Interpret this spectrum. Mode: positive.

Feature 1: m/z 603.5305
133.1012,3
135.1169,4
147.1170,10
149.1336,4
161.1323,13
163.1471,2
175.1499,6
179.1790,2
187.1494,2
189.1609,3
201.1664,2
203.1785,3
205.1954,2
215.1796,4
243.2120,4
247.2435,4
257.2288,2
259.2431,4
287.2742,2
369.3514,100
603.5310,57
Reads as siloxane background ion. A better scan would help confirm this. Confidence 0.93. tR 6.0 min.

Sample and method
Source: Mus musculus
This injection: genotype: wild type; time: 1 year old; material: retinal tissue
Dataset: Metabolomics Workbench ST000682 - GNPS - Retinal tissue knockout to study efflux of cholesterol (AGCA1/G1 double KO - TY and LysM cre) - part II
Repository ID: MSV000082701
